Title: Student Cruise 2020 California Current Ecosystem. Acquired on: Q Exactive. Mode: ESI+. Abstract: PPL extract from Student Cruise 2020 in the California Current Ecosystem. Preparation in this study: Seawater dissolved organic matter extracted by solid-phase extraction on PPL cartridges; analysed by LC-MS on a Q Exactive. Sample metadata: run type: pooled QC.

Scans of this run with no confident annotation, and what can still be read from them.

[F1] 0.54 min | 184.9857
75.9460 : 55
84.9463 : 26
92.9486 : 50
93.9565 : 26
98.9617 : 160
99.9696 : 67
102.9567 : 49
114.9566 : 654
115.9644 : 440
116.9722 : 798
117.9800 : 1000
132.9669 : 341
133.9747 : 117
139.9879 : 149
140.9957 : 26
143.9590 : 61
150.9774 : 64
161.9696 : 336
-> Reads as inorganic or metal-containing ion.

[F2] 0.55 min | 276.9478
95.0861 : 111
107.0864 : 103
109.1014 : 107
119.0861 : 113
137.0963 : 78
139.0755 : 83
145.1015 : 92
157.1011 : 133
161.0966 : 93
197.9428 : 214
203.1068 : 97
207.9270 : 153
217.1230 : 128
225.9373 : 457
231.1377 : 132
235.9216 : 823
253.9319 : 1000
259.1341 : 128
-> Unassigned.

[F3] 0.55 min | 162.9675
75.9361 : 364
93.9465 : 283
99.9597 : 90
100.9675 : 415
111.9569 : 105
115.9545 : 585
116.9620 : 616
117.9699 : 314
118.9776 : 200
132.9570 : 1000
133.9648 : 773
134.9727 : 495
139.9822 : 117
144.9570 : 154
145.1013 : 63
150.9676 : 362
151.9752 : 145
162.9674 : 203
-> Reads as inorganic or metal-containing ion.

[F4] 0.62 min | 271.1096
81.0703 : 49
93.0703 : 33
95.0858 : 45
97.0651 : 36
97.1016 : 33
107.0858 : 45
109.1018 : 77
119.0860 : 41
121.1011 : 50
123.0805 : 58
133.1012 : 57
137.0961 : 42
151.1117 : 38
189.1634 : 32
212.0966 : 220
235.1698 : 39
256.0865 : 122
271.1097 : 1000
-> Low-mass fragments fit 151.1117 C10H15O+, 137.0961 C9H13O+, 133.1012 C10H13+, 123.0805 C8H11O+, 121.1011 C9H13+, 119.0860 C9H11+, 109.1018 C8H13+, 107.0858 C8H11+, 97.1016 C7H13+, 97.0651 C6H9O+, 95.0858 C7H11+, 93.0703 C7H9+, 81.0703 C6H9+. Tentative formulas, best first: C13H20O4P+ (92% of fragment height); C14H20ClO3+ (92% of fragment height).

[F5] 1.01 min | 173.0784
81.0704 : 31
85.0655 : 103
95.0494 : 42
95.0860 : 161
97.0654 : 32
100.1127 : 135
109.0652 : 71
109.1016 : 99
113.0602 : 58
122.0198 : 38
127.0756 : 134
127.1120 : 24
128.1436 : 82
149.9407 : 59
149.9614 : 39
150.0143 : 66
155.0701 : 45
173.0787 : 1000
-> Composition C6H14NaO4+; not identified further. Another ion of the same compound would help confirm this.

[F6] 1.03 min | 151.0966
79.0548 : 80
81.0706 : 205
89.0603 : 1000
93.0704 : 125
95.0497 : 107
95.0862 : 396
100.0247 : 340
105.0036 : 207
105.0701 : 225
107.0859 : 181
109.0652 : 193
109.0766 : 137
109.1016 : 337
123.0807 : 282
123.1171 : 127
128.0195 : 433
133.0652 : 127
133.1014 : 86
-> Likely Triethylene glycol, OCCOCCOCCO (C6H14O4, [M+H]+). Some main peaks are unassigned, so the spectrum may be mixed.

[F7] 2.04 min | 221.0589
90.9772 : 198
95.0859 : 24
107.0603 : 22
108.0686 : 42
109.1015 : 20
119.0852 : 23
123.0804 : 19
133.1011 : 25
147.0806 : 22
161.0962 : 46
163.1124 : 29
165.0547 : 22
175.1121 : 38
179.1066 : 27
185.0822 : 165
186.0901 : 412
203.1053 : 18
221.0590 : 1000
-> Tentative composition C10H10ClN4+. The call may need more than this one scan.
Structure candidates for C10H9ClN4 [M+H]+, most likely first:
4-N-(6-chloropyridazin-3-yl)benzene-1,4-diamine, Nc1ccc(Nc2ccc(Cl)nn2)cc1, p=0.05
Nc1ccc(Nc2nccc(Cl)n2)cc1 (in silico), p=0.04
4-N-(5-chloropyrimidin-2-yl)benzene-1,4-diamine, Nc1ccc(Nc2ncc(Cl)cn2)cc1, p=0.04
not listed, p=0.87
Peaks:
221.0590: C10H10ClN4+ precursor
186.0901: C10H10N4+•
185.0822: C10H9N4+ (HCl lost)
108.0686: C6H8N2+•
107.0603: C6H7N2+

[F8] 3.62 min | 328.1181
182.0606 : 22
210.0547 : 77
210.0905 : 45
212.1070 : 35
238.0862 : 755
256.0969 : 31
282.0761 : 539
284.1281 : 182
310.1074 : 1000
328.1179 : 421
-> Ion C18H18NO5+, likely [M+H]+ of C18H17NO5; structure open.
Peaks:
328.1179: C18H18NO5+ precursor
284.1281: C17H18NO3+ (CO2 lost)
282.0761: C16H12NO4+ (C2H6O lost)
238.0862: C15H12NO2+ (C3H6O3 lost)
210.0547: C13H8NO2+

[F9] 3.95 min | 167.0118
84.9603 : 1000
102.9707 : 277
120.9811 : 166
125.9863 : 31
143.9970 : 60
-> Reads as inorganic or metal-containing ion.

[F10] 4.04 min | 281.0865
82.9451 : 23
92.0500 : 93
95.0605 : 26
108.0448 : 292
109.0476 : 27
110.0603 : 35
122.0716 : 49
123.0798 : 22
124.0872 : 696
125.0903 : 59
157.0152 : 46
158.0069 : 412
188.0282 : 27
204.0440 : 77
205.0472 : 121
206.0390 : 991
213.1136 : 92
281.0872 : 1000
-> Low-mass fragments fit 124.0872 C6H10N3+, 108.0448 C6H6NO+.

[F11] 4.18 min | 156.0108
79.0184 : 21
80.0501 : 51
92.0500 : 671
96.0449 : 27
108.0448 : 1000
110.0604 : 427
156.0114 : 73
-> [M+H-H2O]+ of C6H7NO3S; best candidate, uncertain: Sulfanilic acid, Nc1ccc(S(=O)(=O)O)cc1. Likely class: Benzene and substituted derivatives.
Structure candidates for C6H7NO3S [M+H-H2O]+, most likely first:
Sulfanilic acid, Nc1ccc(S(=O)(=O)O)cc1, p=0.64
not listed, p=0.36
Peaks:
156.0114: C6H6NO2S+ precursor
108.0448: C6H6NO+ (OS lost)
92.0500: C6H6N+ (O2S lost)
80.0501: C5H6N+ (CO2S lost)

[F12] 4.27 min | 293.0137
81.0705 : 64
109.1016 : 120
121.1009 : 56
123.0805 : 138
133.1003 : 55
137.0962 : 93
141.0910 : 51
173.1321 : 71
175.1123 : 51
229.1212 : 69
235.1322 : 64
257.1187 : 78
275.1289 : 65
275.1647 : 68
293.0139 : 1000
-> Composition C9H10N4NaO2S2+; not identified further. Another ion of the same compound would help confirm this.

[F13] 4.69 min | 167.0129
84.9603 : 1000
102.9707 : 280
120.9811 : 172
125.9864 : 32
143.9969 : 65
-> Reads as inorganic or metal-containing ion.

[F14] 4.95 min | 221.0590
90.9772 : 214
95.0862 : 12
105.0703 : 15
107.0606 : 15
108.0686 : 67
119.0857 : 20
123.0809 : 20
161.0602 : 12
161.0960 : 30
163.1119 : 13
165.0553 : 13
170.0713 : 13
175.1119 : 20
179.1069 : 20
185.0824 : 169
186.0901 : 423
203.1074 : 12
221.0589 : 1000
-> Ion C10H10ClN4+, likely [M+H]+ of C10H9ClN4; structure open. A better scan would help confirm this.
Structure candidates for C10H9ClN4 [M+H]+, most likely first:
4-N-(6-chloropyridazin-3-yl)benzene-1,4-diamine, Nc1ccc(Nc2ccc(Cl)nn2)cc1, p=0.26
4-N-(5-chloropyrimidin-2-yl)benzene-1,4-diamine, Nc1ccc(Nc2ncc(Cl)cn2)cc1, p=0.04
Nc1ccc(Nc2nccc(Cl)n2)cc1 (in silico), p=0.03
not listed, p=0.67
Peaks:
221.0589: C10H10ClN4+ precursor
186.0901: C10H10N4+•
185.0824: C10H9N4+ (HCl lost)
108.0686: C6H8N2+•

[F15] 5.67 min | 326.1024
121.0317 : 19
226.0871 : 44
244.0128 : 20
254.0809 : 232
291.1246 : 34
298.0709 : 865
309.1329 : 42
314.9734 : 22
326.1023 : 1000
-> Composition C18H16NO5+; not identified further.

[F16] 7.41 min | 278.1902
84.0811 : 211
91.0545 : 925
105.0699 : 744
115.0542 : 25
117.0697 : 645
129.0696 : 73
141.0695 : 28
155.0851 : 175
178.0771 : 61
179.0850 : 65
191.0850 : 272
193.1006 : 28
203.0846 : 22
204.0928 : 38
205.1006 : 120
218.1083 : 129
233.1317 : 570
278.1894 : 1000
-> Tentative formulas, best first: C20H24N+ (45% of fragment height). Top candidate: [M+H]+ of C20H23N. If C20H24N+: assigned ions: 129.0696 C10H9+, 117.0697 C9H9+, 105.0699 C8H9+, 91.0545 C7H7+, 84.0811 C5H10N+.

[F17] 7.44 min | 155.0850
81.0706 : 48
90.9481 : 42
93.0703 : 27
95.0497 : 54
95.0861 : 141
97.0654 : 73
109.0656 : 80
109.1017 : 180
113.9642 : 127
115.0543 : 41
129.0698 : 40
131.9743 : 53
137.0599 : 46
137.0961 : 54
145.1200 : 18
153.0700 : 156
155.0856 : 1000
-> Tentative composition C12H11+. May be an in-source fragment.

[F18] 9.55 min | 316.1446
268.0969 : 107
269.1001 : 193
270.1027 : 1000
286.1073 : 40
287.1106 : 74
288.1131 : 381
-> Mass differences fit C2H4 to 288.1131, C2H6O to 270.1027.

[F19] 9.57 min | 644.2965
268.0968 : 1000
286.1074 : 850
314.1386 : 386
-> Composition C36H42N3O8+; not identified further. Another ion of the same compound would help confirm this.

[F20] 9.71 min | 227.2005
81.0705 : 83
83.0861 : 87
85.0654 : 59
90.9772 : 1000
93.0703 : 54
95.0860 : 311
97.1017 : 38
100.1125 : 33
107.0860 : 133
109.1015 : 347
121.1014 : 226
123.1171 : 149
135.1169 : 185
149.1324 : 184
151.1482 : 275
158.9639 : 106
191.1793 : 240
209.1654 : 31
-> Ion C14H27O2+, likely [M+H]+ of C14H26O2; structure open.
Peaks:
191.1793: C14H23+ (2 H2O lost)
151.1482: C11H19+ (C3H8O2 lost)
149.1324: C11H17+ (C3H10O2 lost)
123.1171: C9H15+
121.1014: C9H13+
109.1015: C8H13+
107.0860: C8H11+
95.0860: C7H11+
93.0703: C7H9+
85.0654: C5H9O+
83.0861: C6H11+
81.0705: C6H9+

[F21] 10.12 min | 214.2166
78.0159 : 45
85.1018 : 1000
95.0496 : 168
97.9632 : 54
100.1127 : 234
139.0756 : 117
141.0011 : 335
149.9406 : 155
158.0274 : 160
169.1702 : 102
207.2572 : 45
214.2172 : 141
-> Ion C13H28NO+, likely [M+H]+ of C13H27NO; structure open.
Peaks:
214.2172: C13H28NO+ precursor
100.1127: C6H14N+
85.1018: C6H13+

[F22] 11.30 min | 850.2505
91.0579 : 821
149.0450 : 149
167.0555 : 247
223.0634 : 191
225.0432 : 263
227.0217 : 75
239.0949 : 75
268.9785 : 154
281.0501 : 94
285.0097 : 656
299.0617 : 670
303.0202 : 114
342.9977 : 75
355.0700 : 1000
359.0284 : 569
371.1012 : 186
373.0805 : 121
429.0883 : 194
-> Reads as siloxane background ion.

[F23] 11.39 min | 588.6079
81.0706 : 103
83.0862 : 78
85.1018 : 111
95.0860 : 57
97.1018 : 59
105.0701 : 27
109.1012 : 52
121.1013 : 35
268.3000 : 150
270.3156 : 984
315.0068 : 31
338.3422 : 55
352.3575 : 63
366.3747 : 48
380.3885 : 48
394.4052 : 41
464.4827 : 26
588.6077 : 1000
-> Ion C40H78NO+, likely [M+H]+ of C40H77NO; structure open.
Structure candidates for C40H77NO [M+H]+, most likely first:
N-[(Z)-octadec-9-enyl]docos-13-enamide, CCCCCCCCC=CCCCCCCCCCCCC(=O)NCCCCCCCCC=CCCCCCCCC, p=0.23
N-[(9Z,12Z)-octadeca-9,12-dienyl]docosanamide, CCCCCC=CCC=CCCCCCCCCNC(=O)CCCCCCCCCCCCCCCCCCCCC, p=0.06
20-methyl-N-octadecylhenicosa-10,20-dienamide, C=C(C)CCCCCCCCC=CCCCCCCCCC(=O)NCCCCCCCCCCCCCCCCCC, p=0.03
not listed, p=0.68
Peaks:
588.6077: C40H78NO+ precursor
394.4052: C26H52NO+
366.3747: C24H48NO+
352.3575: C23H46NO+
338.3422: C22H44NO+
270.3156: C18H40N+
268.3000: C18H38N+
109.1012: C8H13+
97.1018: C7H13+
95.0860: C7H11+
85.1018: C6H13+
83.0862: C6H11+
81.0706: C6H9+

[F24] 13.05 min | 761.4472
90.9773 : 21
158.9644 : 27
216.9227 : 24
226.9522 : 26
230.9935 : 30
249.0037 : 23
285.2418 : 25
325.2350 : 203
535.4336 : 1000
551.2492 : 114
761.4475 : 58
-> Likely the lipid SQDG 28:0 (C37H70O12S, [M+Na]+).
Peaks:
761.4475: C37H70NaO12S+ precursor
325.2350: C17H34NaO4+

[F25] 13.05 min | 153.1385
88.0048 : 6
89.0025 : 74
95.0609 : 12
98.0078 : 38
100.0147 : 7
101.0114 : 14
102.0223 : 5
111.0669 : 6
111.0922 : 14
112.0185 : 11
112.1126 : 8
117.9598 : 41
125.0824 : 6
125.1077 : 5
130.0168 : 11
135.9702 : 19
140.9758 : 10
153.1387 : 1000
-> Mass differences fit C3H6 to 111.0922. Low-mass fragments fit 125.1077 C7H13N2+, 112.1126 C7H14N+, 111.0922 C6H11N2+, 95.0609 C5H7N2+.
